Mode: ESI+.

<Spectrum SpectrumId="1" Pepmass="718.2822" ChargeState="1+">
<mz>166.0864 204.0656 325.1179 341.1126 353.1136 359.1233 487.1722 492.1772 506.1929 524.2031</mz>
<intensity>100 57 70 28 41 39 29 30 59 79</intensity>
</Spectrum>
Tentative composition C34H44N3O14+. This ion alone may not settle the call. (p = 0.64). Observed at 246 s.
Peak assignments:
  524.2031 C27H30N3O8+
  506.1929 C27H28N3O7+
  492.1772 C26H26N3O7+
  487.1722 C24H27N2O9+
  359.1233 C18H19N2O6+
  353.1136 C19H17N2O5+
  341.1126 C18H17N2O5+
  325.1179 C18H17N2O4+
  204.0656 C11H10NO3+
  166.0864 C9H12NO2+

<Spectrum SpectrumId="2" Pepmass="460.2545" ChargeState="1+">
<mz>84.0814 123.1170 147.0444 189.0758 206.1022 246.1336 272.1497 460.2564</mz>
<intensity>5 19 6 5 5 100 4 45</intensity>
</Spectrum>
Tentative composition C22H38NO9+. This scan alone may not settle the call. (p = 0.73). Observed at 247 s.
Peak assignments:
  460.2564 precursor
  272.1497 C13H22NO5+
  246.1336 C11H20NO5+
  206.1022 C8H16NO5+
  189.0758 C8H13O5+
  147.0444 C9H7O2+
  123.1170 C9H15+
  84.0814 C5H10N+

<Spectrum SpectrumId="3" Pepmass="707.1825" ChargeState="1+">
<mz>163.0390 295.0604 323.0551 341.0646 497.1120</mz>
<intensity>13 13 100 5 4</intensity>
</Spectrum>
Tentatively O=C(C=Cc1cc(O)c2c(c1)C(C(=O)OC1CC(O)(C(=O)O)CC(O)C1O)C(c1ccc(O)c(O)c1)O2)OC1CC(O)(C(=O)O)CC(O)C1O or a related isomer (C32H34O18, [M+H]+). (p = 0.52). Observed at 247 s.
Peak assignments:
  323.0551 C18H11O6+
  295.0604 C17H11O5+
  163.0390 C9H7O3+
Chance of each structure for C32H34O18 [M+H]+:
  O=C(C=Cc1ccc(O)c2c1C(C(=O)OC1CC(O)(C(=O)O)CC(O)C1O)C(c1ccc(O)c(O)c1)O2)OC1CC(O)(C(=O)O)CC(O)C1O (8%)
  O=C(C=Cc1cc(O)c2c(c1)C(c1ccc(O)c(O)c1)C(C(=O)OC1CC(O)(C(=O)O)CC(O)C1O)O2)OC1CC(O)(C(=O)O)CC(O)C1O (5%)
  O=C(C=Cc1cc(O)c2c(c1)C(C(=O)OC1CC(O)(C(=O)O)CC(O)C1O)C(c1ccc(O)c(O)c1)O2)OC1CC(O)(C(=O)O)CC(O)C1O (4%)
  none of these (83%)

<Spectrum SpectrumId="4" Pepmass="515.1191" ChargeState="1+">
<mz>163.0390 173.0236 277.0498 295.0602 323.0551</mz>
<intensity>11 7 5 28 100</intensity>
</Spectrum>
C25H23O12+; most likely C25H22O12 as [M+H]+. No structure assigned. (p = 0.80). Observed at 247 s.
Peak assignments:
  323.0551 C18H11O6+
  295.0602 C17H11O5+
  277.0498 C17H9O4+
  163.0390 C9H7O3+

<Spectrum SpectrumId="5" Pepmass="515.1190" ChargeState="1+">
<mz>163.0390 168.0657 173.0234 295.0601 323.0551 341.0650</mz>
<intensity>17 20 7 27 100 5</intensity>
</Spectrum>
C25H23O12+; most likely C25H22O12 as [M+H]+. No structure assigned. (p = 0.79). Observed at 249 s.
Peak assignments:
  341.0650 C18H13O7+
  323.0551 C18H11O6+
  295.0601 C17H11O5+
  163.0390 C9H7O3+

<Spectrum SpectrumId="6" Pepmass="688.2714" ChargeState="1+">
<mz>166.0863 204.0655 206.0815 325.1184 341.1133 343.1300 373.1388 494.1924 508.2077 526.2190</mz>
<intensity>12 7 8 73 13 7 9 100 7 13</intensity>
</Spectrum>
C33H42N3O13+; most likely C33H41N3O13 as [M+H]+. No structure assigned. (p = 0.71). Observed at 249 s.
Peak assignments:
  526.2190 C27H32N3O8+
  508.2077 C27H30N3O7+
  494.1924 C26H28N3O7+
  343.1300 C18H19N2O5+
  341.1133 C18H17N2O5+
  325.1184 C18H17N2O4+
  206.0815 C11H12NO3+
  204.0655 C11H10NO3+
  166.0863 C9H12NO2+

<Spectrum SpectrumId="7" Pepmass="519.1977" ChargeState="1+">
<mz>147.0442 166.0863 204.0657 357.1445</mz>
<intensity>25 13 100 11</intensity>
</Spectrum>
Tentative composition C25H31N2O10+. This ion alone may not settle the call. (p = 0.69). Observed at 250 s.
Peak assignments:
  357.1445 C19H21N2O5+
  204.0657 C11H10NO3+
  166.0863 C9H12NO2+
  147.0442 C9H7O2+

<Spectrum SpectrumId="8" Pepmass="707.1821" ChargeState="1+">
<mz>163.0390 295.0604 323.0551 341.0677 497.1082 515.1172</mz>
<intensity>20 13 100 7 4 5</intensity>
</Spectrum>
Tentatively O=C(C=Cc1cc(O)c2c(c1)C(C(=O)OC1CC(O)(C(=O)O)CC(O)C1O)C(c1ccc(O)c(O)c1)O2)OC1CC(O)(C(=O)O)CC(O)C1O or a related isomer (C32H34O18, [M+H]+). (p = 0.52). Observed at 251 s.
Peak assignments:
  497.1082 C25H21O11+
  323.0551 C18H11O6+
  295.0604 C17H11O5+
  163.0390 C9H7O3+
Chance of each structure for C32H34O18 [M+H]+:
  O=C(C=Cc1ccc(O)c2c1C(C(=O)OC1CC(O)(C(=O)O)CC(O)C1O)C(c1ccc(O)c(O)c1)O2)OC1CC(O)(C(=O)O)CC(O)C1O (8%)
  O=C(C=Cc1cc(O)c2c(c1)C(c1ccc(O)c(O)c1)C(C(=O)OC1CC(O)(C(=O)O)CC(O)C1O)O2)OC1CC(O)(C(=O)O)CC(O)C1O (5%)
  O=C(C=Cc1cc(O)c2c(c1)C(C(=O)OC1CC(O)(C(=O)O)CC(O)C1O)C(c1ccc(O)c(O)c1)O2)OC1CC(O)(C(=O)O)CC(O)C1O (4%)
  none of these (83%)

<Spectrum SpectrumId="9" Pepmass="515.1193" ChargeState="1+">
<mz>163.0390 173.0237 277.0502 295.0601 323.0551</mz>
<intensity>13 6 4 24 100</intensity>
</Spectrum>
C25H23O12+; most likely C25H22O12 as [M+H]+. No structure assigned. (p = 0.79). Observed at 251 s.
Peak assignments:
  323.0551 C18H11O6+
  295.0601 C17H11O5+
  277.0502 C17H9O4+
  163.0390 C9H7O3+

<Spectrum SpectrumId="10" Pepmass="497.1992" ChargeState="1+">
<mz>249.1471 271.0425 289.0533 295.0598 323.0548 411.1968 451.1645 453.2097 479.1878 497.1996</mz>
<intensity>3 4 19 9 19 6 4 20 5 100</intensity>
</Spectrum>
C22H34NaO11+; most likely C22H34O11 as [M+Na]+. No structure assigned. This scan alone may not settle the call. (p = 0.88). Observed at 253 s.
Peak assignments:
  497.1996 precursor
  453.2097 C21H34NaO9+ (loss of CO2)
  289.0533 C9H14NaO9+
  271.0425 C9H12NaO8+
  249.1471 C13H22NaO3+

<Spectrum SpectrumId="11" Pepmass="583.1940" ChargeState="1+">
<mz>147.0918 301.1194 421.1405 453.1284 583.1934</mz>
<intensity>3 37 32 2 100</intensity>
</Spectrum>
Neutral losses: C6H10O5 to 421.1405. Fragments with one fitting formula: 147.0918 C9H11N2+. Formula: undetermined. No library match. Observed at 254 s.

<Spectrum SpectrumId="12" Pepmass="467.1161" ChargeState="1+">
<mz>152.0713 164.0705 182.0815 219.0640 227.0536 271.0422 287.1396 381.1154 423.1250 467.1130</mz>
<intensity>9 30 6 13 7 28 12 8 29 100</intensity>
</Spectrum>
Neutral losses: C3H2O3 to 381.1154. Fragments with one fitting formula: 152.0713 C8H10NO2+. Formula: undetermined. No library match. Observed at 254 s.

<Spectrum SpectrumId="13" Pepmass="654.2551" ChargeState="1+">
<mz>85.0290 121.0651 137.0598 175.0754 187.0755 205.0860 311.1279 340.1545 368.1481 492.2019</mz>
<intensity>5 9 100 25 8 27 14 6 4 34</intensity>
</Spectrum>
Tentative composition C34H40NO12+. (p = 0.75). Observed at 255 s.
Peak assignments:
  492.2019 C28H30NO7+
  340.1545 C20H22NO4+
  311.1279 C19H19O4+
  205.0860 C12H13O3+
  187.0755 C12H11O2+
  175.0754 C11H11O2+
  137.0598 C8H9O2+
  121.0651 C8H9O+
  85.0290 C4H5O2+

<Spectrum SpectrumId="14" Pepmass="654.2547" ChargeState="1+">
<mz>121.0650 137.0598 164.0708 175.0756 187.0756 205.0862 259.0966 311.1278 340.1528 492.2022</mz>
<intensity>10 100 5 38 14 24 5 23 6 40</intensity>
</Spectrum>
Tentative composition C34H40NO12+. (p = 0.75). Observed at 256 s.
Peak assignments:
  492.2022 C28H30NO7+
  311.1278 C19H19O4+
  259.0966 C15H15O4+
  205.0862 C12H13O3+
  187.0756 C12H11O2+
  175.0756 C11H11O2+
  164.0708 C9H10NO2+
  137.0598 C8H9O2+
  121.0650 C8H9O+

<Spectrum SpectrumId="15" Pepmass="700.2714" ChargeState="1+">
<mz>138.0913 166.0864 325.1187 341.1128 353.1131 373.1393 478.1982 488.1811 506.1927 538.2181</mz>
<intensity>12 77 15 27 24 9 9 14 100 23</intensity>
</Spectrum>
Tentative composition C34H42N3O13+. (p = 0.73). Observed at 257 s.
Peak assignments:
  538.2181 C28H32N3O8+
  506.1927 C27H28N3O7+
  488.1811 C27H26N3O6+
  478.1982 C26H28N3O6+
  373.1393 C19H21N2O6+
  353.1131 C19H17N2O5+
  341.1128 C18H17N2O5+
  325.1187 C18H17N2O4+
  166.0864 C9H12NO2+
  138.0913 C8H12NO+

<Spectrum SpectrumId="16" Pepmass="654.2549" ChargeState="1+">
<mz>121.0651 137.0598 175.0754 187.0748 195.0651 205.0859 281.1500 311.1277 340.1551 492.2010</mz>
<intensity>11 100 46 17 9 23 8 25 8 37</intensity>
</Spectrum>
Tentative composition C34H40NO12+. (p = 0.75). Observed at 257 s.
Peak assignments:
  492.2010 C28H30NO7+
  340.1551 C20H22NO4+
  311.1277 C19H19O4+
  205.0859 C12H13O3+
  195.0651 C10H11O4+
  187.0748 C12H11O2+
  175.0754 C11H11O2+
  137.0598 C8H9O2+
  121.0651 C8H9O+

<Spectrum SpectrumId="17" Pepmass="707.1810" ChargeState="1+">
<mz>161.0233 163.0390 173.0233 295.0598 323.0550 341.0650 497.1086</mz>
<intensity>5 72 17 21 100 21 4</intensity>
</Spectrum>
Tentatively O=C(C=Cc1cc(O)c2c(c1)C(C(=O)OC1CC(O)(C(=O)O)CC(O)C1O)C(c1ccc(O)c(O)c1)O2)OC1CC(O)(C(=O)O)CC(O)C1O or a related isomer (C32H34O18, [M+H]+). (p = 0.52). Observed at 258 s.
Peak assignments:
  497.1086 C25H21O11+
  323.0550 C18H11O6+
  295.0598 C17H11O5+
  163.0390 C9H7O3+
  161.0233 C9H5O3+
Chance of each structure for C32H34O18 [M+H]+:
  O=C(C=Cc1ccc(O)c2c1C(C(=O)OC1CC(O)(C(=O)O)CC(O)C1O)C(c1ccc(O)c(O)c1)O2)OC1CC(O)(C(=O)O)CC(O)C1O (8%)
  O=C(C=Cc1cc(O)c2c(c1)C(c1ccc(O)c(O)c1)C(C(=O)OC1CC(O)(C(=O)O)CC(O)C1O)O2)OC1CC(O)(C(=O)O)CC(O)C1O (5%)
  O=C(C=Cc1cc(O)c2c(c1)C(C(=O)OC1CC(O)(C(=O)O)CC(O)C1O)C(c1ccc(O)c(O)c1)O2)OC1CC(O)(C(=O)O)CC(O)C1O (4%)
  none of these (83%)

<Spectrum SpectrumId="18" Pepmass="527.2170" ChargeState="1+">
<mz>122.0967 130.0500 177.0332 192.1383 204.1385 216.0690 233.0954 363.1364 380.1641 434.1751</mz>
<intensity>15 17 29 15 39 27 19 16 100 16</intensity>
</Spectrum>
Fragments with one fitting formula: 130.0500 C5H8NO3+, 122.0967 C8H12N+. Ranked ion formulas (unconfirmed): C23H35N4O8S+ 0.27. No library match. Observed at 258 s.

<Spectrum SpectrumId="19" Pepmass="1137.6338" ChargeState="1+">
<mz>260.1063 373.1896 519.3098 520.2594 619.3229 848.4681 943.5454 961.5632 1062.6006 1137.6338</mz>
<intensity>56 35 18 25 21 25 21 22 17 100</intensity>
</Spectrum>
Tentatively CCC(C)C(NC(=O)C(CCC(N)=O)NC(=O)C(N)CCSC)C(=O)NC(Cc1ccccc1)C(=O)NC(C(=O)NC(CCCCN)C(=O)NC(C(=O)NC(CC(C)C)C(=O)NC(C(=O)NCC(=O)O)C(C)O)C(C)O)C(C)C or a related isomer (C52H88N12O14S, [M+H]+). (p = 0.51). Observed at 259 s.
Peak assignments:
  1137.6338 precursor
  1062.6006 C50H84N11O12S+ (loss of C2H5NO2)

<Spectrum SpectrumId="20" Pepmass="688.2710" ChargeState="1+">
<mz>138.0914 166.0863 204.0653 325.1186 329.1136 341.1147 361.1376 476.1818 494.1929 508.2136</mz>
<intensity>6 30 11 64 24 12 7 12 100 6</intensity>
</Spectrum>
Tentative composition C33H42N3O13+. (p = 0.72). Observed at 260 s.
Peak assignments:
  494.1929 C26H28N3O7+
  476.1818 C26H26N3O6+
  341.1147 C18H17N2O5+
  329.1136 C17H17N2O5+
  325.1186 C18H17N2O4+
  204.0653 C11H10NO3+
  166.0863 C9H12NO2+
  138.0914 C8H12NO+

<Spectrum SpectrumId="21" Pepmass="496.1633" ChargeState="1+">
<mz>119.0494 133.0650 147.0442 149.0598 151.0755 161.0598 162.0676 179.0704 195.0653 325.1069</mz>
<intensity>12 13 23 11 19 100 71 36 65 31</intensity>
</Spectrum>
Ranked ion formulas (unconfirmed): C23H30NO9S+ 0.79. Assuming C23H30NO9S+: peaks explained: 325.1069 C19H17O5+, 195.0653 C10H11O4+, 179.0704 C10H11O3+, 161.0598 C10H9O2+, 151.0755 C9H11O2+, 149.0598 C9H9O2+, 147.0442 C9H7O2+, 133.0650 C9H9O+, 119.0494 C8H7O+. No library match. Observed at 260 s.

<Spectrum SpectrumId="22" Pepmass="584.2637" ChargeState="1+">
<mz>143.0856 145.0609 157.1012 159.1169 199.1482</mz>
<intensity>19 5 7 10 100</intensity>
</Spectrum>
Tentative composition C27H42N3O9S+. (p = 0.51). Observed at 261 s.
Peak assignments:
  199.1482 C15H19+
  159.1169 C12H15+
  157.1012 C12H13+
  145.0609 C5H9N2O3+
  143.0856 C11H11+

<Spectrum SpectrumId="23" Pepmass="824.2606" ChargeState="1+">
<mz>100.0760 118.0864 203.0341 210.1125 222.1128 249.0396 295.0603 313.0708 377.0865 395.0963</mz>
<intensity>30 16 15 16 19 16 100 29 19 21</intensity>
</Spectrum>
Tentative composition C37H46NO20+. (p = 0.76). Observed at 261 s.
Peak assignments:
  377.0865 C18H17O9+
  313.0708 C17H13O6+
  295.0603 C17H11O5+
  249.0396 C12H9O6+
  222.1128 C12H16NO3+
  210.1125 C11H16NO3+
  203.0341 C11H7O4+
  118.0864 C5H12NO2+
  100.0760 C5H10NO+

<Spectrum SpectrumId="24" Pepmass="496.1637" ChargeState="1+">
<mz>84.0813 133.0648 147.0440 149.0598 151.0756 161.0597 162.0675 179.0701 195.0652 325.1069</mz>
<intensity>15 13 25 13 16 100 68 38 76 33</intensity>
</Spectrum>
Ranked ion formulas (unconfirmed): C23H30NO9S+ 0.82. Assuming C23H30NO9S+: fragment formulas: 325.1069 C19H17O5+, 195.0652 C10H11O4+, 179.0701 C10H11O3+, 161.0597 C10H9O2+, 151.0756 C9H11O2+, 149.0598 C9H9O2+, 147.0440 C9H7O2+, 133.0648 C9H9O+, 84.0813 C5H10N+. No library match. Observed at 261 s.

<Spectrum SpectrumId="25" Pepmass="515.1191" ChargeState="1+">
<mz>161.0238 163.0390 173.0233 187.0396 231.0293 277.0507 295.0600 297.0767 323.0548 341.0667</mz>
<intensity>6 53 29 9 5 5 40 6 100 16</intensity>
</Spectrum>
C25H23O12+; most likely C25H22O12 as [M+H]+. No structure assigned. (p = 0.79). Observed at 261 s.
Peak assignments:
  341.0667 C18H13O7+
  323.0548 C18H11O6+
  297.0767 C17H13O5+
  295.0600 C17H11O5+
  277.0507 C17H9O4+
  231.0293 C12H7O5+
  187.0396 C11H7O3+
  163.0390 C9H7O3+
  161.0238 C9H5O3+

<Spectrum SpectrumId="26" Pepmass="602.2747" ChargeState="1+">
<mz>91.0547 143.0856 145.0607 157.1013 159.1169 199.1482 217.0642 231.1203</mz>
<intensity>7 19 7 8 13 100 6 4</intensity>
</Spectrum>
Fragments with one fitting formula: 159.1169 C12H15+, 157.1013 C12H13+, 145.0607 C5H9N2O3+, 143.0856 C11H11+, 91.0547 C7H7+. Formula: undetermined. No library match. Observed at 262 s.

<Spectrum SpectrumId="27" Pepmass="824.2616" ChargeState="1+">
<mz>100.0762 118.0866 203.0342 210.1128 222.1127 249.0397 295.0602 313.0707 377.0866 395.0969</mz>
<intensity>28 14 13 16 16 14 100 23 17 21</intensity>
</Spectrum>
Tentative composition C37H46NO20+. (p = 0.76). Observed at 262 s.
Peak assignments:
  395.0969 C18H19O10+
  377.0866 C18H17O9+
  313.0707 C17H13O6+
  295.0602 C17H11O5+
  249.0397 C12H9O6+
  222.1127 C12H16NO3+
  210.1128 C11H16NO3+
  203.0342 C11H7O4+
  118.0866 C5H12NO2+
  100.0762 C5H10NO+

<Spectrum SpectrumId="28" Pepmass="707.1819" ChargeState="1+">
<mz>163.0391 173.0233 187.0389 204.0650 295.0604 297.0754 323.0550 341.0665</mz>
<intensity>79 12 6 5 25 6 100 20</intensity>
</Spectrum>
Tentatively O=C(C=Cc1cc(O)c2c(c1)C(C(=O)OC1CC(O)(C(=O)O)CC(O)C1O)C(c1ccc(O)c(O)c1)O2)OC1CC(O)(C(=O)O)CC(O)C1O or a related isomer (C32H34O18, [M+H]+). (p = 0.52). Observed at 262 s.
Peak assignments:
  341.0665 C18H13O7+
  323.0550 C18H11O6+
  297.0754 C17H13O5+
  295.0604 C17H11O5+
  187.0389 C11H7O3+
  163.0391 C9H7O3+
Chance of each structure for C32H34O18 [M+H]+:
  O=C(C=Cc1ccc(O)c2c1C(C(=O)OC1CC(O)(C(=O)O)CC(O)C1O)C(c1ccc(O)c(O)c1)O2)OC1CC(O)(C(=O)O)CC(O)C1O (8%)
  O=C(C=Cc1cc(O)c2c(c1)C(c1ccc(O)c(O)c1)C(C(=O)OC1CC(O)(C(=O)O)CC(O)C1O)O2)OC1CC(O)(C(=O)O)CC(O)C1O (5%)
  O=C(C=Cc1cc(O)c2c(c1)C(C(=O)OC1CC(O)(C(=O)O)CC(O)C1O)C(c1ccc(O)c(O)c1)O2)OC1CC(O)(C(=O)O)CC(O)C1O (4%)
  none of these (83%)

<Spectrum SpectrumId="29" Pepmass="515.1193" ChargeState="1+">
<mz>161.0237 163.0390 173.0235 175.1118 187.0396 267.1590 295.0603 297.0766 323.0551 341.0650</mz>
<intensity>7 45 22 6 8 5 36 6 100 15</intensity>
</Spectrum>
C25H23O12+; most likely C25H22O12 as [M+H]+. No structure assigned. (p = 0.78). Observed at 262 s.
Peak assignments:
  341.0650 C18H13O7+
  323.0551 C18H11O6+
  297.0766 C17H13O5+
  295.0603 C17H11O5+
  187.0396 C11H7O3+
  175.1118 C12H15O+
  163.0390 C9H7O3+
  161.0237 C9H5O3+

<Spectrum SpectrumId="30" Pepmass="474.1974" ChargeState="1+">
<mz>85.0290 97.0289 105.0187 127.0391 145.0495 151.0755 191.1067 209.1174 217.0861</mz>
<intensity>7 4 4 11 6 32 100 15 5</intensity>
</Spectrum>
Tentative composition C21H32NO11+. (p = 0.51). Observed at 265 s.
Peak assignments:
  217.0861 C13H13O3+
  209.1174 C12H17O3+
  191.1067 C12H15O2+
  151.0755 C9H11O2+
  145.0495 C6H9O4+
  127.0391 C6H7O3+
  105.0187 C3H5O4+
  97.0289 C5H5O2+
  85.0290 C4H5O2+

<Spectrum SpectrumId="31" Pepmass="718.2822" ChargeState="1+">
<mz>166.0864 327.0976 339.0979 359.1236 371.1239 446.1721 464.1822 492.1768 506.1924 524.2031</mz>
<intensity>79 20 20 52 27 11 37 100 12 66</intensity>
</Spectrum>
Tentative composition C32H46NO17+. The selected precursor is its M+2 isotope peak. Observed at 265 s.

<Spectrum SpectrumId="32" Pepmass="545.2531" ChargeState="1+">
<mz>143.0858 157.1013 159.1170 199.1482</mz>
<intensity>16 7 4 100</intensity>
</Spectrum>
Fragments with one fitting formula: 157.1013 C12H13+, 143.0858 C11H11+. Ranked ion formulas (unconfirmed): C25H41N2O9S+ 0.26. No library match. Observed at 265 s.

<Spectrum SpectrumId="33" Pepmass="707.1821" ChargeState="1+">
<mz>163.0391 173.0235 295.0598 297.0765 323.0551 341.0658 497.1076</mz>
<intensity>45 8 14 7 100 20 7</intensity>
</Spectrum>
Tentatively O=C(C=Cc1cc(O)c2c(c1)C(C(=O)OC1CC(O)(C(=O)O)CC(O)C1O)C(c1ccc(O)c(O)c1)O2)OC1CC(O)(C(=O)O)CC(O)C1O or a related isomer (C32H34O18, [M+H]+). (p = 0.52). Observed at 266 s.
Peak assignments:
  497.1076 C25H21O11+
  341.0658 C18H13O7+
  323.0551 C18H11O6+
  297.0765 C17H13O5+
  295.0598 C17H11O5+
  163.0391 C9H7O3+
Chance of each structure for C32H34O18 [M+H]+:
  O=C(C=Cc1ccc(O)c2c1C(C(=O)OC1CC(O)(C(=O)O)CC(O)C1O)C(c1ccc(O)c(O)c1)O2)OC1CC(O)(C(=O)O)CC(O)C1O (8%)
  O=C(C=Cc1cc(O)c2c(c1)C(c1ccc(O)c(O)c1)C(C(=O)OC1CC(O)(C(=O)O)CC(O)C1O)O2)OC1CC(O)(C(=O)O)CC(O)C1O (5%)
  O=C(C=Cc1cc(O)c2c(c1)C(C(=O)OC1CC(O)(C(=O)O)CC(O)C1O)C(c1ccc(O)c(O)c1)O2)OC1CC(O)(C(=O)O)CC(O)C1O (4%)
  none of these (83%)

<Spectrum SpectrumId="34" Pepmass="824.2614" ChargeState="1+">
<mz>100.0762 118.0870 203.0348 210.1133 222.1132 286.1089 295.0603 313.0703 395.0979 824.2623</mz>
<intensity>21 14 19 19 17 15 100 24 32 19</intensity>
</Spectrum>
Tentative composition C37H46NO20+. (p = 0.76). Observed at 267 s.
Peak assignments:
  824.2623 precursor
  395.0979 C18H19O10+
  313.0703 C17H13O6+
  295.0603 C17H11O5+
  222.1132 C12H16NO3+
  210.1133 C11H16NO3+
  203.0348 C11H7O4+
  118.0870 C5H12NO2+
  100.0762 C5H10NO+

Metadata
Organism listed for the study: Viridiplantae
Instrument: Orbitrap Fusion
Setting: botanical garden, adult live plants
Dataset: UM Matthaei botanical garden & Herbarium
